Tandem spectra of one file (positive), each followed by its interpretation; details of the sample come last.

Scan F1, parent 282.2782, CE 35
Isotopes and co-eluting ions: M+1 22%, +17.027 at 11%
214.940 999
83.086 687 C6H11+
97.102 667 C7H13+
69.070 553 C5H9+
149.132 455 C11H17+
135.117 403 C10H15+
111.117 392 C8H15+
57.071 341 C4H9+
95.086 328 C7H11+
121.102 312 C9H13+
125.096 276 C8H13O+
114.092 249 C6H12NO+
71.086 247 C5H11+
65.014 240
93.071 225 C7H9+
91.054 204 C7H7+
100.035 195
113.113 193
93.941 189
Interpretation: The ion is C18H36NO+. Class: Fatty Acyls. Observed at 1045 s.

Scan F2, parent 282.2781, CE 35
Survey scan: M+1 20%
97.102 999 C7H13+
83.086 804 C6H11+
69.070 757 C5H9+
135.117 651 C10H15+
95.086 455 C7H11+
100.076 369 C5H10NO+
114.092 307 C6H12NO+
111.117 301 C8H15+
121.101 300 C9H13+
107.086 294 C8H11+
214.940 292
247.243 273 C18H31+ loss of H2O + NH3
81.070 262 C6H9+
71.086 251 C5H11+
247.881 233
85.102 214 C6H13+
Interpretation: Likely formula C18H35NO ([M+H]+, ion C18H36NO+). Class: Fatty Acyls. Observed at 922 s.

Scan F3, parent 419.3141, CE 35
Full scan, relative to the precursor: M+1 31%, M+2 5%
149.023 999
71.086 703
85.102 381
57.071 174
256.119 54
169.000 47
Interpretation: Tentative formulas, best first: C26H43O4+, score 0.87. Under C26H43O4+: main product ions: 149.023 C8H5O3+, 85.102 C6H13+, 71.086 C5H11+, 57.071 C4H9+. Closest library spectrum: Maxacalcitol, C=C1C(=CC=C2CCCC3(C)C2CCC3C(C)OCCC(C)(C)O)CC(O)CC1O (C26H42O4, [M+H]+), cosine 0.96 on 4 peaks; too weak to name it. Observed at 904 s.

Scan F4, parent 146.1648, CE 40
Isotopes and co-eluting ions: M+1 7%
72.081 999 C4H10N+ loss of C3H10N2
112.112 321
129.138 232 C7H17N2+ loss of NH3
146.166 132 C7H20N3+ (precursor)
Interpretation: [M+H]+ of C7H19N3; best candidate, uncertain: spermidine, NCCCCNCCCN. Class: Organonitrogen compounds. Observed at 802 s.
Ranked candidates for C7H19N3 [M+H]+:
  0.61 spermidine, NCCCCNCCCN
  0.39 none of these

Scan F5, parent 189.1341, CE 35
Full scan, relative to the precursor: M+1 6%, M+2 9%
144.113 999 C6H14N3O+ loss of CH3NO
189.135 853 C7H17N4O2+ (precursor)
172.108 292 C7H14N3O2+ loss of NH3
84.081 282 C5H10N+
130.086 272 C6H12NO2+ (piece *CCCCC(N)C(=O)O)
128.954 87
107.060 74 C6H7N2+ loss of CH10N2O2
148.086 73
90.018 51
65.007 49
Interpretation: [M+H]+ of C7H16N4O2, probably Homoarginine, N=C(N)NCCCCC(N)C(=O)O. Class: Carboxylic acids and derivatives. Observed at 849 s.
Ranked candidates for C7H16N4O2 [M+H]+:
  0.79 Homoarginine, N=C(N)NCCCCC(N)C(=O)O
  0.21 none of these

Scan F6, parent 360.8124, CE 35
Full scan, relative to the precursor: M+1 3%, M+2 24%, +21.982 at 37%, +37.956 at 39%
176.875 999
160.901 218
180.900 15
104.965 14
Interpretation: Reads as inorganic or metal-containing ion. Observed at 1171 s.

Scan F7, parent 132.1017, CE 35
86.097 999 C5H12N+ loss of CH2O2
86.060 782 C4H8NO+ loss of C2H6O
116.980 456
76.003 386
Interpretation: Likely formula C6H13NO2 ([M+H]+, ion C6H14NO2+). Class: Carboxylic acids and derivatives. The spectrum may be mixed. Observed at 819 s.

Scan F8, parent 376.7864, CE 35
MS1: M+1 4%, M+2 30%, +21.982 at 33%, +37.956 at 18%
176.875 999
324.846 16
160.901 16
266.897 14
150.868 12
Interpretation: Reads as inorganic or metal-containing ion. Observed at 1175 s.

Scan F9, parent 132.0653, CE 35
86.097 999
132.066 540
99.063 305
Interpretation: Ion formula probably C5H10NO3+. A better scan would help confirm this. Much of the strong signal is not assigned to this ion. The spectrum may be mixed. Observed at 925 s.

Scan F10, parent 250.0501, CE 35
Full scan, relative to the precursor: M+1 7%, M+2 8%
160.967 999 C3H6KO3S+ loss of C4H11NO
250.051 703 C7H17KNO4S+ (precursor)
149.205 265
93.218 220
94.831 210
70.493 200
Interpretation: The ion is C7H17KNO4S+. Another ion of the same compound would help confirm this. Observed at 610 s.

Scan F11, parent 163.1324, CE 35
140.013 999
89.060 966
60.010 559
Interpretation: The ion is C8H19O3+. The spectrum may be mixed. Observed at 1165 s.

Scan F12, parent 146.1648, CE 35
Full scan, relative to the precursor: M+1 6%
72.081 999 C4H10N+ loss of C3H10N2
112.112 380
146.165 353 C7H20N3+ (precursor)
129.139 285 C7H17N2+ loss of NH3
75.092 129 C3H11N2+ loss of C4H9N
68.920 38
Interpretation: [M+H]+ of C7H19N3; best candidate, uncertain: spermidine, NCCCCNCCCN. Class: Organonitrogen compounds. Observed at 849 s.
Ranked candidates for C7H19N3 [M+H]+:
  0.61 spermidine, NCCCCNCCCN
  0.39 none of these

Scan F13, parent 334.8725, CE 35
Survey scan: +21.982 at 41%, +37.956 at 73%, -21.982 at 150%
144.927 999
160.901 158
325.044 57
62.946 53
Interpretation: Reads as inorganic or metal-containing ion. Observed at 1127 s.

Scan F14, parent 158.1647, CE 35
95.086 999
89.108 900 C4H13N2+ loss of C4H7N
72.081 839 C4H10N+ loss of C4H10N2
84.081 608 C5H10N+ loss of C3H10N2
70.066 527 C4H8N+ loss of C4H12N2
141.091 223
112.076 198
155.971 154
100.907 138
158.165 136 C8H20N3+ (precursor)
Interpretation: Likely formula C8H19N3 ([M+H]+, ion C8H20N3+). Class: Organonitrogen compounds. The spectrum may be mixed. Observed at 1171 s.
Ranked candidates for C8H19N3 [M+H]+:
  0.20 NCC=CCNCCCCN (in silico)
  0.80 none of these

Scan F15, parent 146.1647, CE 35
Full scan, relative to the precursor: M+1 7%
72.081 999 C4H10N+ loss of C3H10N2
146.165 414 C7H20N3+ (precursor)
112.112 390
129.138 279 C7H17N2+ loss of NH3
75.092 125 C3H11N2+ loss of C4H9N
73.989 39
Interpretation: Likely spermidine, NCCCCNCCCN or a close isomer (C7H19N3, [M+H]+). Class: Organonitrogen compounds. Observed at 1096 s.
Ranked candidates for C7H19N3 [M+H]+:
  0.47 spermidine, NCCCCNCCCN
  0.53 none of these

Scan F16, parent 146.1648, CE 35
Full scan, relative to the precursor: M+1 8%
72.081 999 C4H10N+ loss of C3H10N2
112.112 361
146.165 270 C7H20N3+ (precursor)
129.138 245 C7H17N2+ loss of NH3
84.081 55
Interpretation: Likely spermidine, NCCCCNCCCN or a close isomer (C7H19N3, [M+H]+). Class: Organonitrogen compounds. Observed at 726 s.
Ranked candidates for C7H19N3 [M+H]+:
  0.48 spermidine, NCCCCNCCCN
  0.52 none of these

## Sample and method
Sample origin: Mus musculus
MS platform: Thermo Q Exactive Orbitrap
Health: diabetic pregnancy (hyperglycemic)
Material: fetal heart
Genotype: Akita diabetic dam
Treatment: 13C-glucose infusion of dam for 3 hours
Time: embryonic day 12
Sample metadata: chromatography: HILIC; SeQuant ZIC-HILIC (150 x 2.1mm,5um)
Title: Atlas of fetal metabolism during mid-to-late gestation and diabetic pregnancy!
